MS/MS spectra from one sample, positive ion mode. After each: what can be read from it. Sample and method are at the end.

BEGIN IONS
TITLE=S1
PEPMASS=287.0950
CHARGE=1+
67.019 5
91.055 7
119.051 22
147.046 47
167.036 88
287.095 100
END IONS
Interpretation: By mass alone: 91.055 C7H7+, 67.019 C4H3O+. Elutes at 369 s.

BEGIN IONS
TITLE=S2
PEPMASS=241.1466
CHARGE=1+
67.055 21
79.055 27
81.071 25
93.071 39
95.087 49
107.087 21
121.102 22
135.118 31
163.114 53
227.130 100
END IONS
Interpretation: By mass alone: 121.102 C9H13+, 107.087 C8H11+, 95.087 C7H11+, 93.071 C7H9+, 81.071 C6H9+, 79.055 C6H7+, 67.055 C5H7+. Elutes at 370 s.

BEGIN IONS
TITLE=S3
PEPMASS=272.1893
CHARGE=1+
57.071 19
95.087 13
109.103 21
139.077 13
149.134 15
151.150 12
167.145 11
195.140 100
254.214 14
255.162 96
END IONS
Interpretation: Losses from the precursor: NH3 to 255.162. By mass alone: 149.134 C11H17+, 109.103 C8H13+, 95.087 C7H11+, 57.071 C4H9+. Elutes at 370 s.

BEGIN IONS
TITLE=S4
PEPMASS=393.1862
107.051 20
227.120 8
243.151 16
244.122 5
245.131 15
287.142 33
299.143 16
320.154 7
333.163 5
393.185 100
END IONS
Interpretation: Losses from the precursor: C2H4O2 to 333.163. By mass alone: 107.051 C7H7O+. Elutes at 370 s.

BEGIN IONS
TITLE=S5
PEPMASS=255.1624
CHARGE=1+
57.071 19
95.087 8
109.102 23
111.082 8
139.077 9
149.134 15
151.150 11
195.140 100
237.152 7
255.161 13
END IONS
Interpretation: Losses from the precursor: C2H4O2 to 195.140. By mass alone: 111.082 C7H11O+, 109.102 C8H13+, 95.087 C7H11+, 57.071 C4H9+. Elutes at 372 s.

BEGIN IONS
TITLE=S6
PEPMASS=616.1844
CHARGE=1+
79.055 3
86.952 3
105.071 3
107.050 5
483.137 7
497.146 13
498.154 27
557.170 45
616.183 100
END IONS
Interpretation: By mass alone: 105.071 C8H9+, 79.055 C6H7+. Candidate ion formulas, none certain: C21H34N3O18+ (93% of fragment height). Elutes at 373 s.

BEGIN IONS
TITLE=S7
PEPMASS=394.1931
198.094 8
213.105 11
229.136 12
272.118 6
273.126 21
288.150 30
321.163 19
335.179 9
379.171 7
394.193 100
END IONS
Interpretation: Unknown. Elutes at 373 s.

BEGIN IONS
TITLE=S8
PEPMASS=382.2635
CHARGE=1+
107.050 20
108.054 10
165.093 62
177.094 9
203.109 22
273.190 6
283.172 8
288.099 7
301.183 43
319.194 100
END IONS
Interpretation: By mass alone: 107.050 C7H7O+. Elutes at 374 s.

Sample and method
Species: Mus musculus
Mass spectrometer: Q Exactive
Study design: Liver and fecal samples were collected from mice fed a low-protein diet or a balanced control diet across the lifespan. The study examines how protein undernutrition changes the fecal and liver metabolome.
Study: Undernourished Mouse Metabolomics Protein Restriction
